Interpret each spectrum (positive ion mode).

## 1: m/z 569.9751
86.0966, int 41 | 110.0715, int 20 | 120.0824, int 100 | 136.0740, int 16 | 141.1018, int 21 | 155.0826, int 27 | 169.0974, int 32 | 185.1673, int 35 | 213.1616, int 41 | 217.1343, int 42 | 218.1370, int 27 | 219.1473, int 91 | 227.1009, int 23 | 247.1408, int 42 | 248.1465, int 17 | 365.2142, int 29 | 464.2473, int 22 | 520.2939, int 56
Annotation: Fragments with one fitting formula: 169.0974 C8H13N2O2+, 110.0715 C5H8N3+, 86.0966 C5H12N+. RT = 165 s

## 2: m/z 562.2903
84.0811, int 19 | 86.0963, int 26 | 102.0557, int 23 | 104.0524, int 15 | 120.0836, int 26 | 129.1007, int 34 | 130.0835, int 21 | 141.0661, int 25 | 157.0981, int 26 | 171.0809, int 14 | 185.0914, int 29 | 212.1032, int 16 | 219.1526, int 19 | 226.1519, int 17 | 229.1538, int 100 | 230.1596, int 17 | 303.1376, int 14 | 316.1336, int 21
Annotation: Likely formula C24H43N5O8S ([M+H]+, ion C24H44N5O8S+). A better scan would help confirm this. Estimated probability 0.92. RT = 154 s.
Fragment ions: m/z 84.0811 C5H10N+; m/z 86.0963 C5H12N+; m/z 102.0557 C4H8NO2+; m/z 104.0524 C4H10NS+; m/z 120.0836 C5H14NS+; m/z 141.0661 C6H9N2O2+; m/z 157.0981 C7H13N2O2+; m/z 171.0809 C12H11O+; m/z 185.0914 C8H13N2O3+; m/z 212.1032 C9H14N3O3+; m/z 219.1526 C10H23N2OS+; m/z 226.1519 C6H20N5O4+; m/z 229.1538 C11H21N2O3+

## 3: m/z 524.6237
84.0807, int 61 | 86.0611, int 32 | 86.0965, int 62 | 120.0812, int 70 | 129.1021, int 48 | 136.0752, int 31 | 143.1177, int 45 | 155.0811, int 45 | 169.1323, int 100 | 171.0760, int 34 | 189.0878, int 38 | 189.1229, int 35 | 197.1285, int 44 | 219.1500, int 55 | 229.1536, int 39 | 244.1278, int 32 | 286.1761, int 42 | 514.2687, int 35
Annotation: Fragments with one fitting formula: 171.0760 C7H11N2O3+, 143.1177 C7H15N2O+, 129.1021 C6H13N2O+, 120.0812 C8H10N+, 86.0965 C5H12N+, 84.0807 C5H10N+. RT = 146 s

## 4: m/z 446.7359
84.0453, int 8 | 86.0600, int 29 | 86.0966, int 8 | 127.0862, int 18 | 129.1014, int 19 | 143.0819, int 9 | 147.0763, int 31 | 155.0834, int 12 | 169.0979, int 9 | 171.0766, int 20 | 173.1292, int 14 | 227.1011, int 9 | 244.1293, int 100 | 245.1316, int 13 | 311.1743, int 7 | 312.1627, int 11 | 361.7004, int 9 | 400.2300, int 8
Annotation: Fragments with one fitting formula: 171.0766 C7H11N2O3+, 147.0763 C5H11N2O3+, 143.0819 C6H11N2O2+, 86.0966 C5H12N+, 86.0600 C4H8NO+. RT = 134 s

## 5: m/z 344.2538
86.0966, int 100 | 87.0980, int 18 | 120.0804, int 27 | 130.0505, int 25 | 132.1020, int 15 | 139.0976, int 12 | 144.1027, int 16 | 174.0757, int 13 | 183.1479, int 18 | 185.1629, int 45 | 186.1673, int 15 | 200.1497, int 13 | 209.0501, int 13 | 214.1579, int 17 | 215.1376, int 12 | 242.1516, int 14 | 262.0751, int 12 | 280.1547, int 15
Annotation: Best ion formula, uncertain: C17H34N3O4+. A better scan would help confirm this. RT = 157 s

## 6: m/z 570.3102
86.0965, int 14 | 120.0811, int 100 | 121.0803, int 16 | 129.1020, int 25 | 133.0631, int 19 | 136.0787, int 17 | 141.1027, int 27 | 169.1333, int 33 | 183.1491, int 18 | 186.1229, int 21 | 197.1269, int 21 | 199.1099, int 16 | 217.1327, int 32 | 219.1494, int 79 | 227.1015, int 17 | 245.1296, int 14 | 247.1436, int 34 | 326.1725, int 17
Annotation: Fragments with one fitting formula: 141.1027 C7H13N2O+, 129.1020 C6H13N2O+, 120.0811 C8H10N+, 86.0965 C5H12N+. RT = 163 s

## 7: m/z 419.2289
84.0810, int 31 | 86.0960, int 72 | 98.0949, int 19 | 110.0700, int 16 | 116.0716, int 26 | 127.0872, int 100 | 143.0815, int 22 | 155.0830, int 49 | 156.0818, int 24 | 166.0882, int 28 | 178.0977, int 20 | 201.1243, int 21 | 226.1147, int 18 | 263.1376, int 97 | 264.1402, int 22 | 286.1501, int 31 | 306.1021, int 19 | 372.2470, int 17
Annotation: Best ion formula, uncertain: C21H31N4O5+. RT = 155 s

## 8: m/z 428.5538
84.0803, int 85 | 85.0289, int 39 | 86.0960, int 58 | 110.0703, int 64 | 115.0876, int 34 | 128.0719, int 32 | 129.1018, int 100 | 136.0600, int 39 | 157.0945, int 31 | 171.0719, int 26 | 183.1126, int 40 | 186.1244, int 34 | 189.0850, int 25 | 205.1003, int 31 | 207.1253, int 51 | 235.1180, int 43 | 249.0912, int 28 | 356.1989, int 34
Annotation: Fragments with one fitting formula: 86.0960 C5H12N+, 85.0289 C4H5O2+, 84.0803 C5H10N+. RT = 133 s

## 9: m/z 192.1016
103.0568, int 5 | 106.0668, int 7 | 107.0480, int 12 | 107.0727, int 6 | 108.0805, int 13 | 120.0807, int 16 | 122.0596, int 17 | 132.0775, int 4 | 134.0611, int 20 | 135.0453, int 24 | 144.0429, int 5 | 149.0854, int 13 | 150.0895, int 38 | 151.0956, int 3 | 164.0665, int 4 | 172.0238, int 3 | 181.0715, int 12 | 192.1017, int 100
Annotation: Composition C11H14NO2+; not identified further. A better scan would help confirm this. RT = 160 s

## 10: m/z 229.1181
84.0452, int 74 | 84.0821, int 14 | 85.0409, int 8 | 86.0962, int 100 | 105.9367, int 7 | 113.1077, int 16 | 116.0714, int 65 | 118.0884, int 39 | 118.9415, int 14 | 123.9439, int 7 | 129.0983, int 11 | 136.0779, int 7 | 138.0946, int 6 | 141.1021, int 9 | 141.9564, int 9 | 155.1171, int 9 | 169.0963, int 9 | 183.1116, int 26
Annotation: Composition C10H17N2O4+; not identified further. Class: Carboxylic acids and derivatives. A better scan would help confirm this. Estimated probability 0.98. RT = 133 s.
Chance of each structure for C10H16N2O4 [M+H]+: 0.17 3-(3,6-dioxo-5-propan-2-ylpiperazin-2-yl)propanoic acid, CC(C)C1NC(=O)C(CCC(=O)O)NC1=O; 0.12 Pyroglutamylvaline, CC(C)C(NC(=O)C1CCC(=O)N1)C(=O)O; 0.71 not listed
Fragment ions: m/z 84.0452 C4H6NO+; m/z 86.0962 C5H12N+; m/z 113.1077 C6H13N2+; m/z 116.0714 C5H10NO2+; m/z 141.1021 C7H13N2O+ loss of C3H4O3; m/z 155.1171 C8H15N2O+ loss of C2H2O3; m/z 169.0963 C8H13N2O2+ loss of C2H4O2

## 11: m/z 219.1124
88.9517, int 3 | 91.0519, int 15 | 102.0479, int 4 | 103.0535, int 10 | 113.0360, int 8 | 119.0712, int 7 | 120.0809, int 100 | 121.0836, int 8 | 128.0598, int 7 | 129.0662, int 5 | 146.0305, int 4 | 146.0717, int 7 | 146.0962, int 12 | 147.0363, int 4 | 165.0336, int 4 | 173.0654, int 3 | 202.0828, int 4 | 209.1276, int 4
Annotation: Likely formula C12H14N2O2 ([M+H]+, ion C12H15N2O2+). Class: Carboxylic acids and derivatives. A better scan would help confirm this. Estimated probability 0.92. RT = 153 s.
Chance of each structure for C12H14N2O2 [M+H]+: 0.23 Cyclo(L-Phe-Ala), CC1NC(=O)C(Cc2ccccc2)NC1=O; 0.77 not listed
Fragment ions: m/z 103.0535 C8H7+; m/z 120.0809 C8H10N+ loss of C4H5NO2; m/z 129.0662 C5H9N2O2+ loss of C7H6; m/z 146.0962 C10H12N+ loss of C2H3NO2

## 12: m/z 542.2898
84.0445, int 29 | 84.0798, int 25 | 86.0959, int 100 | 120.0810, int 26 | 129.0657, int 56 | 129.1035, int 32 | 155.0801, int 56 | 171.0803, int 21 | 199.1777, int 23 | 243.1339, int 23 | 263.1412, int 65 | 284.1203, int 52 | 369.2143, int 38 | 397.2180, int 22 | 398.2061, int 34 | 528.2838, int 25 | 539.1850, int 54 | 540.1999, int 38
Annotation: Fragments with one fitting formula: 129.0657 C5H9N2O2+, 120.0810 C8H10N+, 86.0959 C5H12N+, 84.0445 C4H6NO+. RT = 156 s

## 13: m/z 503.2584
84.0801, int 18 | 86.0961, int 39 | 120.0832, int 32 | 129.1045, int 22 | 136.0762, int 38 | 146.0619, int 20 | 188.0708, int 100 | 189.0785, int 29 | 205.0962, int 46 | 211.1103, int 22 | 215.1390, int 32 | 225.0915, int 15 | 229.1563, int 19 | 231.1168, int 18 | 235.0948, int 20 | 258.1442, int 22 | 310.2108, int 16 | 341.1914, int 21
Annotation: Fragments with one fitting formula: 136.0762 C8H10NO+, 86.0961 C5H12N+. RT = 162 s

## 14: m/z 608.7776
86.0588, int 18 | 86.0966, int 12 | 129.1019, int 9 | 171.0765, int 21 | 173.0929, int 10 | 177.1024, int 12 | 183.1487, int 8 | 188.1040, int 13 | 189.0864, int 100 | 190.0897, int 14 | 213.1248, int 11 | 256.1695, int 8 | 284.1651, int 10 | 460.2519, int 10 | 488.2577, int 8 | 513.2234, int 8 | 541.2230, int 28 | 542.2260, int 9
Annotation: Fragments with one fitting formula: 171.0765 C7H11N2O3+, 86.0966 C5H12N+. RT = 151 s

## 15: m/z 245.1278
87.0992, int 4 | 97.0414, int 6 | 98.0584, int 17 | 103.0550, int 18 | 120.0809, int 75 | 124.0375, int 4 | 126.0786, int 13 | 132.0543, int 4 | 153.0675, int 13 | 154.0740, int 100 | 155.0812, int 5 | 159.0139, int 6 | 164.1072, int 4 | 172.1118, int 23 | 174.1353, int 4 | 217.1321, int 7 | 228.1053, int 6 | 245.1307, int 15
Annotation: [M+H]+ of C14H16N2O2; probably cyclo(L-Phe-D-Pro), O=C1NC(Cc2ccccc2)C(=O)N2CCCC12 or a near isomer. Class: Carboxylic acids and derivatives. Estimated probability 0.81. RT = 164 s.
Chance of each structure for C14H16N2O2 [M+H]+: 0.81 cyclo(L-Phe-D-Pro), O=C1NC(Cc2ccccc2)C(=O)N2CCCC12; 0.19 not listed
Fragment ions: m/z 103.0550 C8H7+; m/z 120.0809 C8H10N+; m/z 154.0740 C7H10N2O2+•; m/z 155.0812 C7H11N2O2+ loss of C7H6; m/z 172.1118 C12H14N+ loss of C2H3NO2; m/z 245.1307 precursor

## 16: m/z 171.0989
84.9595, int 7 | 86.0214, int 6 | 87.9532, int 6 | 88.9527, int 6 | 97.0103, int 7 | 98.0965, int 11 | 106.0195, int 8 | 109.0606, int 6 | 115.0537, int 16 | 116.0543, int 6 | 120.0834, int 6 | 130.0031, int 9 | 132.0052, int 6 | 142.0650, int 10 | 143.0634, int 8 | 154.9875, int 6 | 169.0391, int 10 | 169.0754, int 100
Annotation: Fragments with one fitting formula: 98.0965 C6H12N+. RT = 149 s

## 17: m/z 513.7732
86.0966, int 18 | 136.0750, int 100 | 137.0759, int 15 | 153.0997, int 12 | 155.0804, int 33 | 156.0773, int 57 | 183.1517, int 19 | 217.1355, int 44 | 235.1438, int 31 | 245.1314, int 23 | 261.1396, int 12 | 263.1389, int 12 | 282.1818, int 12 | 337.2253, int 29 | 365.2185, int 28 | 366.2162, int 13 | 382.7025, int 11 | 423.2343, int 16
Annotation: Fragments with one fitting formula: 86.0966 C5H12N+. RT = 158 s

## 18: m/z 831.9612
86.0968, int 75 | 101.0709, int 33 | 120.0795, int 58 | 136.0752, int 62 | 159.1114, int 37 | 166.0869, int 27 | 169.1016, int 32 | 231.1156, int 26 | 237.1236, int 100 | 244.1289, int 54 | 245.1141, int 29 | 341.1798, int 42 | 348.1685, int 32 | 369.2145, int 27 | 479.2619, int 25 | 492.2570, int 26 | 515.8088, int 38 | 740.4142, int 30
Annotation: Fragments with one fitting formula: 169.1016 C13H13+, 166.0869 C9H12NO2+, 101.0709 C4H9N2O+, 86.0968 C5H12N+. RT = 163 s

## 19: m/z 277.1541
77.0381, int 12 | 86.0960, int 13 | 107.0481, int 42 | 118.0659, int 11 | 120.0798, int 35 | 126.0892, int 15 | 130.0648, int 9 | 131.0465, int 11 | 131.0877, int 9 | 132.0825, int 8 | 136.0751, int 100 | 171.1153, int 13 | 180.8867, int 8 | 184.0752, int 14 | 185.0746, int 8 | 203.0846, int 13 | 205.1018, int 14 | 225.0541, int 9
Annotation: Tentatively Cyclo(Tyr-Leu), CC(C)CC1NC(=O)C(Cc2ccc(O)cc2)NC1=O or a related isomer (C15H20N2O3, [M+H]+). Estimated probability 0.56. RT = 154 s.
Chance of each structure for C15H20N2O3 [M+H]+: 0.41 Cyclo(Tyr-Leu), CC(C)CC1NC(=O)C(Cc2ccc(O)cc2)NC1=O; 0.08 CCC(C)C1NC(=O)C(Cc2ccc(O)cc2)NC1=O; 0.51 not listed
Fragment ions: m/z 77.0381 C6H5+; m/z 86.0960 C5H12N+; m/z 118.0659 C8H8N+; m/z 130.0648 C9H8N+; m/z 136.0751 C8H10NO+; m/z 184.0752 C12H10NO+ loss of C3H11NO2

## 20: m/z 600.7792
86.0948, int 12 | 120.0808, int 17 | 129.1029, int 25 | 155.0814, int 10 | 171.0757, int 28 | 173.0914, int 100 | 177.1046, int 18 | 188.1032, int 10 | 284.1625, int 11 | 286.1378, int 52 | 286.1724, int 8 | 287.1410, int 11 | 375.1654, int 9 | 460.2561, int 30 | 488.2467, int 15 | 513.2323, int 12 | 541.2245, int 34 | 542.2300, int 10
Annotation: Fragments with one fitting formula: 173.0914 C7H13N2O3+, 171.0757 C7H11N2O3+, 155.0814 C7H11N2O2+, 129.1029 C6H13N2O+, 120.0808 C8H10N+. RT = 153 s

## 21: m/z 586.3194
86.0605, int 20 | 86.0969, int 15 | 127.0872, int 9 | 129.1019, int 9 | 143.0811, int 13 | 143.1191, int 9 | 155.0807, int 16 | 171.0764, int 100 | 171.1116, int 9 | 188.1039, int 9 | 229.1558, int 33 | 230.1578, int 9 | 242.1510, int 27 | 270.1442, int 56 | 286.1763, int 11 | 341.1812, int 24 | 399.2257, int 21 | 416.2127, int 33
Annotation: Likely formula C25H43N7O9 ([M+H]+, ion C25H44N7O9+). Estimated probability 0.81. RT = 144 s.
Fragment ions: m/z 86.0605 C4H8NO+; m/z 86.0969 C5H12N+; m/z 127.0872 C6H11N2O+; m/z 129.1019 C6H13N2O+; m/z 143.0811 C6H11N2O2+; m/z 155.0807 C7H11N2O2+; m/z 171.0764 C7H11N2O3+; m/z 188.1039 C7H14N3O3+; m/z 270.1442 C12H20N3O4+; m/z 399.2257 C20H33NO7+•; m/z 416.2127 C17H30N5O7+

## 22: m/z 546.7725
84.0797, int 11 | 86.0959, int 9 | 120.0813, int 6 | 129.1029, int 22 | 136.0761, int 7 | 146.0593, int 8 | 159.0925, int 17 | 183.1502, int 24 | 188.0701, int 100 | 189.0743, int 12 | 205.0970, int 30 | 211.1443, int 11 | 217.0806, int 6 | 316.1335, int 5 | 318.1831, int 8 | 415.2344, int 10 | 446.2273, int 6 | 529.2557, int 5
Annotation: Fragments with one fitting formula: 136.0761 C8H10NO+, 129.1029 C6H13N2O+, 120.0813 C8H10N+, 86.0959 C5H12N+. RT = 160 s

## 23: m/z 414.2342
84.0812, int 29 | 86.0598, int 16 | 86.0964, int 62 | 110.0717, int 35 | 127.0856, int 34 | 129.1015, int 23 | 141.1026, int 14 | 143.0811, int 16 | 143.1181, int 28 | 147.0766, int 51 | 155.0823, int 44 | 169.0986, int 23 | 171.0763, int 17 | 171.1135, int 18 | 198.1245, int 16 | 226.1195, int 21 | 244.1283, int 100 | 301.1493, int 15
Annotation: Fragments with one fitting formula: 171.0763 C7H11N2O3+, 147.0766 C5H11N2O3+, 143.1181 C7H15N2O+, 143.0811 C6H11N2O2+, 141.1026 C7H13N2O+, 86.0964 C5H12N+, 86.0598 C4H8NO+, 84.0812 C5H10N+. RT = 137 s

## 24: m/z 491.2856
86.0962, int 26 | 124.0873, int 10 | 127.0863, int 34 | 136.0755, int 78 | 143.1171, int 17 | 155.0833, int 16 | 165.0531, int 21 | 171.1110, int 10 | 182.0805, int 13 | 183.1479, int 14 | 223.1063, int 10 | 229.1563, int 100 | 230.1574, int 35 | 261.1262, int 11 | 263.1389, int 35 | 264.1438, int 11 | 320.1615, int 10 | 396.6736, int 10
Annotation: Best ion formula, uncertain: C25H39N4O6+. Estimated probability 0.61. RT = 156 s.
Chance of each structure for C25H38N4O6 [M+H]+: 0.23 tyrosyl-l-valyl-l-prolyl-l-leucine, CC(C)CC(NC(=O)C1CCCN1C(=O)C(NC(=O)C(N)Cc1ccc(O)cc1)C(C)C)C(=O)O; 0.77 not listed
Fragment ions: m/z 86.0962 C5H12N+; m/z 124.0873 C6H10N3+; m/z 127.0863 C6H11N2O+; m/z 136.0755 C8H10NO+; m/z 143.1171 C7H15N2O+; m/z 165.0531 C7H7N3O2+•; m/z 182.0805 C9H12NO3+; m/z 261.1262 C17H15N3+•; m/z 263.1389 C14H19N2O3+; m/z 320.1615 C16H22N3O4+

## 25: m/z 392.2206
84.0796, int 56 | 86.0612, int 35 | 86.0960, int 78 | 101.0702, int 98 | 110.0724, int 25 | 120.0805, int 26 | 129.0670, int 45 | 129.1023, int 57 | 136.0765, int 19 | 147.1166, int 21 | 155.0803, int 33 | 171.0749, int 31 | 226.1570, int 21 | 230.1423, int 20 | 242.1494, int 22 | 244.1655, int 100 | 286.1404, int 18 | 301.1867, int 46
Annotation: Fragments with one fitting formula: 147.1166 C11H15+, 129.1023 C6H13N2O+, 120.0805 C8H10N+, 86.0960 C5H12N+. RT = 137 s

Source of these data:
Sample origin: Cutibacterium acnes
Acquired on: maXis
Strain: Propionibacterium acnes HL020PA1
Medium: fecal culture medium with bile salts
Material: bacterial culture
Extract: methanol
Method: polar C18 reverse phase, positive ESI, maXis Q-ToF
Time: 72 h anaerobic incubation
Title: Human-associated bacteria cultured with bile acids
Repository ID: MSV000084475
